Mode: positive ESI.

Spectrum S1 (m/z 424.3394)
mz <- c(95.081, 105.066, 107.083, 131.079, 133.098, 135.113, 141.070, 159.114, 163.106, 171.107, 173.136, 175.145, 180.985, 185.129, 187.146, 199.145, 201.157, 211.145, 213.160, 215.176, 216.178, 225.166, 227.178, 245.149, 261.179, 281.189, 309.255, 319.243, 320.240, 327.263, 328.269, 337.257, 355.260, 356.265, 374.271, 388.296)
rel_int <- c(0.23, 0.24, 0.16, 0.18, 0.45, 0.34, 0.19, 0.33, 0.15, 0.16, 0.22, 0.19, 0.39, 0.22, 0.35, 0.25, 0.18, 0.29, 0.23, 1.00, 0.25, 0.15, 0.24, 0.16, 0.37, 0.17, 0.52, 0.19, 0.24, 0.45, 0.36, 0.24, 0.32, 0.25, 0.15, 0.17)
By mass alone: 131.079 C5H11N2O2+. tR 401 s.

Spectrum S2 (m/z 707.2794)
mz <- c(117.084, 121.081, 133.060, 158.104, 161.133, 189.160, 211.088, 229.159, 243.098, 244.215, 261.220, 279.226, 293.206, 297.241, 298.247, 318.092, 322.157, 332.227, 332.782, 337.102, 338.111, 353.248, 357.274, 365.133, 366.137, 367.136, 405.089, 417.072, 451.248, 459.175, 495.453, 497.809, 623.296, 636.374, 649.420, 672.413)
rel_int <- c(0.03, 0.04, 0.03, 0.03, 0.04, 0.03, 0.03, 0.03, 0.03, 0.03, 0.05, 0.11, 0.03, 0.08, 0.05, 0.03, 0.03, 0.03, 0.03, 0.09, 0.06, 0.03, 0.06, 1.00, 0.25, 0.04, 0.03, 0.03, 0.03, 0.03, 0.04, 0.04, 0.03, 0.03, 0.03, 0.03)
[2M+Na]+ of C20H22O5; best candidate, uncertain: Di(propylene glycol) dibenzoate, CC(COCC(C)OC(=O)c1ccccc1)OC(=O)c1ccccc1. Likely class: Benzene and substituted derivatives. This ion alone may not settle the call. Estimated probability 0.57. tR 472 s.
Annotated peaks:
279.226 C16H32NaO2+
297.241 C18H33O3+

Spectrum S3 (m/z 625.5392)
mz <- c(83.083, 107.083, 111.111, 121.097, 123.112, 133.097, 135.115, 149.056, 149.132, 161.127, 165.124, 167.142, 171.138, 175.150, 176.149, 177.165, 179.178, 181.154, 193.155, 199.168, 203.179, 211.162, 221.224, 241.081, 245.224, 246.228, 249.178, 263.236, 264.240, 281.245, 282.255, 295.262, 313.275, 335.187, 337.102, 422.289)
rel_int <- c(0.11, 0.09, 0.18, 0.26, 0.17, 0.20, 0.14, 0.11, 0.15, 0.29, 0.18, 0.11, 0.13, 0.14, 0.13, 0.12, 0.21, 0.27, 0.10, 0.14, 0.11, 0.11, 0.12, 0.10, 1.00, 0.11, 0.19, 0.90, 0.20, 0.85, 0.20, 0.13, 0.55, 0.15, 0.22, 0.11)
Tentative composition C38H73O6+. tR 481 s.

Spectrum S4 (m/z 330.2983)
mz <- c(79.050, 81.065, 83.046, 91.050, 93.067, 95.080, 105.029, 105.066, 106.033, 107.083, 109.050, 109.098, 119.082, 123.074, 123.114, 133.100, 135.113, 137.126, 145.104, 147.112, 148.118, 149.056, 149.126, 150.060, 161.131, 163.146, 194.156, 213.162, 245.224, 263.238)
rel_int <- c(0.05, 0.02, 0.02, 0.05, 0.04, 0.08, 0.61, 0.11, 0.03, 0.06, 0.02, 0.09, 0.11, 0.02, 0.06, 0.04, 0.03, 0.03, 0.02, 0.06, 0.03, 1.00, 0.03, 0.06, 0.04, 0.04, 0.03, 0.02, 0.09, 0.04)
Tentative composition C19H40NO3+. The call may need more than this one scan. Much of the strong signal is not assigned to this ion. tR 487 s.

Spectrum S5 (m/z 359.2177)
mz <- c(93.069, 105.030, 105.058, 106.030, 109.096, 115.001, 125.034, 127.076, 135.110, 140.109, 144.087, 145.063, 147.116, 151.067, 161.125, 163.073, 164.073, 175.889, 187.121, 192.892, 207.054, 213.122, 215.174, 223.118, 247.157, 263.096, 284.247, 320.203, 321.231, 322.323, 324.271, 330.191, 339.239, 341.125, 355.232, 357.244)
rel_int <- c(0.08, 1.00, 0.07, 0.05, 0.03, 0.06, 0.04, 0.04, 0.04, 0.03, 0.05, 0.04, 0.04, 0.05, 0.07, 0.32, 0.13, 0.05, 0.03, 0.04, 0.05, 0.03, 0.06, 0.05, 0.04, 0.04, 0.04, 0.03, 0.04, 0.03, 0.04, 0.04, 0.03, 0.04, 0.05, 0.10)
Tentative composition C20H32NaO4+. Estimated probability 0.66. tR 429 s.
Annotated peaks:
93.069 C7H9+
105.030 C5H6NaO+
115.001 C4H3O4+
147.116 C11H15+
163.073 C10H11O2+

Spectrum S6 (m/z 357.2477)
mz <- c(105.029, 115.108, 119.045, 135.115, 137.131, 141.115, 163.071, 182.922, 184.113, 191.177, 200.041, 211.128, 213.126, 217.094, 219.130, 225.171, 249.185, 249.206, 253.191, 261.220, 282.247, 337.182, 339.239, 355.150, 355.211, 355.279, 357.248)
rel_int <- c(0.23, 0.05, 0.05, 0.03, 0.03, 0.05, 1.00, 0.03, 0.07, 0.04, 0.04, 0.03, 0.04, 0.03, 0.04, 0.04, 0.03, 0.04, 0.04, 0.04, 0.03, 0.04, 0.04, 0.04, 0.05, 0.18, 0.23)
Ranked ion formulas (unconfirmed): C17H33N4O4+ (score 0.11, explains 45%). tR 464 s.

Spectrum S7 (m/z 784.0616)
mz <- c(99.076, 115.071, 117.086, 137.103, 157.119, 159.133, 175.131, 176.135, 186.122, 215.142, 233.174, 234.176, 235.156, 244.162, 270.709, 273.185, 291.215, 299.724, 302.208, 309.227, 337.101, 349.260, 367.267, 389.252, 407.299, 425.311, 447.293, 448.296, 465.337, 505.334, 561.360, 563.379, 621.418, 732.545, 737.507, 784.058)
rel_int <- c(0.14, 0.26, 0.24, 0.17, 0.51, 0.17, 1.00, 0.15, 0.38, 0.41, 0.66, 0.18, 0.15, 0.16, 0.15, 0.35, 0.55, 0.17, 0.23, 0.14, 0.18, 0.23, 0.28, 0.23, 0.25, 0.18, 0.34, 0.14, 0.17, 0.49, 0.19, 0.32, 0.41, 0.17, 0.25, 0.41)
Unknown. tR 574 s.

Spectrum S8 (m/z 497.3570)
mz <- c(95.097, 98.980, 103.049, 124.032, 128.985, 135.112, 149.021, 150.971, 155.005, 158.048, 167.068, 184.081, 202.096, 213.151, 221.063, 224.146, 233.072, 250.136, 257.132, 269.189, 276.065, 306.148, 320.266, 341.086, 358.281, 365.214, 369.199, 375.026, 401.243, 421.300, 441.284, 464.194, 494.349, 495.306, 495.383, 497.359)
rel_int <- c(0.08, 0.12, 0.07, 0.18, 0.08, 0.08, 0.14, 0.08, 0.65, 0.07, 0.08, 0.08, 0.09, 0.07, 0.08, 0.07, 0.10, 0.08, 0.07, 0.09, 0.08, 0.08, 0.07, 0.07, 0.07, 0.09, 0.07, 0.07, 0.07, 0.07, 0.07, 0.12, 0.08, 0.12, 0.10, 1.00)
By mass alone: 103.049 C3H7N2O2+. tR 439 s.

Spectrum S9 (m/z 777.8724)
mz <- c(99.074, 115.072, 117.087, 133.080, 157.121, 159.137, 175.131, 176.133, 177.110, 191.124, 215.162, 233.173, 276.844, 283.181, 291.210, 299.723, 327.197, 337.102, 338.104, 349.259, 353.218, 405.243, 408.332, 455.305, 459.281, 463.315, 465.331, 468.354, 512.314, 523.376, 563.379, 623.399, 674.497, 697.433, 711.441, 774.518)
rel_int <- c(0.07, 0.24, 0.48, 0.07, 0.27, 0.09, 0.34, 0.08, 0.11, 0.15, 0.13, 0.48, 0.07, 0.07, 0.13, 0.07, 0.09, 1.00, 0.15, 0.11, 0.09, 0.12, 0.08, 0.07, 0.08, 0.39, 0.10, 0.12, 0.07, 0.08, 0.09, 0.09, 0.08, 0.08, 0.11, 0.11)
By mass alone: 159.137 C9H19O2+, 157.121 C9H17O2+. tR 569 s.

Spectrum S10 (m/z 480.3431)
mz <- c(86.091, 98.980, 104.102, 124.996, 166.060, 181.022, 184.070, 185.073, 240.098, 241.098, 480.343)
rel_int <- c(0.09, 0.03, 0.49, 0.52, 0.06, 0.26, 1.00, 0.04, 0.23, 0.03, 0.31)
Ion formula C24H51NO6P+; adduct and structure open. A better scan would help confirm this. Much of the strong signal is not assigned to this ion. tR 414 s.

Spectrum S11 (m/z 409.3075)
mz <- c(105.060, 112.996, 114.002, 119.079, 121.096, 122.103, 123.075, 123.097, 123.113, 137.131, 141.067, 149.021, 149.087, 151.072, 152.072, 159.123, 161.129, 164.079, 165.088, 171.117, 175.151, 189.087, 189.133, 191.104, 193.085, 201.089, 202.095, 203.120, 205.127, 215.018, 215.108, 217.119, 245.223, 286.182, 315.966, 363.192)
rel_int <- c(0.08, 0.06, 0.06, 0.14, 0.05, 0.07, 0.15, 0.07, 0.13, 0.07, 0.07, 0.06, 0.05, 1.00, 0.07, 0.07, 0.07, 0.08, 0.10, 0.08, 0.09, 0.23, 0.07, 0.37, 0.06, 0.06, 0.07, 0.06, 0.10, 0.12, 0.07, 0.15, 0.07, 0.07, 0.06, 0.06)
Tentative composition C28H41O2+. A better scan would help confirm this. Much of the strong signal is not assigned to this ion. tR 498 s.

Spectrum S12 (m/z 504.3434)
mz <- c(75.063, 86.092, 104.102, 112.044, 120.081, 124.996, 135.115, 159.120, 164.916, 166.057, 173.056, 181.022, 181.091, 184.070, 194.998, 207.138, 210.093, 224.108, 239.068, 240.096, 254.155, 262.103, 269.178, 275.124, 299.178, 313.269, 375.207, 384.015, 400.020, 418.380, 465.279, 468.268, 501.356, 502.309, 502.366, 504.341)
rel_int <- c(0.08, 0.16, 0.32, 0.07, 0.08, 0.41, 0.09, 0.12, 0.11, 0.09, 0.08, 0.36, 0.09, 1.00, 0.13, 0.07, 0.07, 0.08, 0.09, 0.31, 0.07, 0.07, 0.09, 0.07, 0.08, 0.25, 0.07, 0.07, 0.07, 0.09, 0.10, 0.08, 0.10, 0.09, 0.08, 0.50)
By mass alone: 135.115 C10H15+. tR 400 s.

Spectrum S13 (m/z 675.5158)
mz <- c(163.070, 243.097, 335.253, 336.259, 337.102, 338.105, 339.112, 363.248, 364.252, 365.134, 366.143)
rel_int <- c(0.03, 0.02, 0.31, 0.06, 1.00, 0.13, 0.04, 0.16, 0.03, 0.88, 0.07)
Ranked ion formulas (unconfirmed): C39H72NaO7+ (score 0.11, explains 93%). tR 524 s.

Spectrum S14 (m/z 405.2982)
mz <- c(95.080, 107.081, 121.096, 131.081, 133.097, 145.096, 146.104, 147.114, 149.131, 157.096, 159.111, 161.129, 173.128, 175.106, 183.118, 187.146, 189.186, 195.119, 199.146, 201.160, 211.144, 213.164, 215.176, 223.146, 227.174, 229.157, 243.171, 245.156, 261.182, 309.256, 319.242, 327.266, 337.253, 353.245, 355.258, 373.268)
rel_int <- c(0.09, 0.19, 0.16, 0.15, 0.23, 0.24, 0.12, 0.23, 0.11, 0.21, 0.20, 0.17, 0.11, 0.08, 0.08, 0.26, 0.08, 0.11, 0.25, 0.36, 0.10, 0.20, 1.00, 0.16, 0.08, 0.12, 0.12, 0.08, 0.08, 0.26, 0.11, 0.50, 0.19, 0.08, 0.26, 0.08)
Ion formula C25H41O4+; adduct and structure open. A better scan would help confirm this. tR 402 s.

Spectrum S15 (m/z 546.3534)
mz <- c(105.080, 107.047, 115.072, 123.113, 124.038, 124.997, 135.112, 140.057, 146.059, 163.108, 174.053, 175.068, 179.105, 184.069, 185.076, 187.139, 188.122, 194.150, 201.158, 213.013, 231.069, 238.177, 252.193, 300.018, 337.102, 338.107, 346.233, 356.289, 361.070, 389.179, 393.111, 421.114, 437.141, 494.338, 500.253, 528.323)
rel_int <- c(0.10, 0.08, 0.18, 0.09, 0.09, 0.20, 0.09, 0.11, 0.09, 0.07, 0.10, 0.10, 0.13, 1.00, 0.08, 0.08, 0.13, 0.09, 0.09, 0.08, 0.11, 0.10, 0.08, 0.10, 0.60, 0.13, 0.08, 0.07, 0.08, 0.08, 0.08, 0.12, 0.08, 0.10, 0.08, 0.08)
Tentative composition C28H53NO7P+. tR 399 s.

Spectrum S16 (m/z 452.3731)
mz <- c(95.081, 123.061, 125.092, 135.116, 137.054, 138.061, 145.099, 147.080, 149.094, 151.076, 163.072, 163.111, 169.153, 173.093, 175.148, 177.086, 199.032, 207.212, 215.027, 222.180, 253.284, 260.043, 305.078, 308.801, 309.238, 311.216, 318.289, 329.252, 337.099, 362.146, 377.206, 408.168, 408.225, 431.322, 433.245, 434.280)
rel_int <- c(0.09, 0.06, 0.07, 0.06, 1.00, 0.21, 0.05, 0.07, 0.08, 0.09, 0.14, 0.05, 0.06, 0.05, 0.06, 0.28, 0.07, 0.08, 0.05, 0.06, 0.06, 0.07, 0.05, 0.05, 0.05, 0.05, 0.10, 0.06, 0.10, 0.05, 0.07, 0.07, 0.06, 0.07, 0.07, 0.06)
C27H50NO4+; most likely C27H46O4 as [M+NH4]+. No structure assigned. Much of the strong signal is not assigned to this ion. tR 465 s.

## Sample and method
Source: Mus musculus
Mass spectrometer: maXis
Strain: C57BL/6NHsd
Material: feces
Study: Letrozole Treated Mice Fecal Metabolome
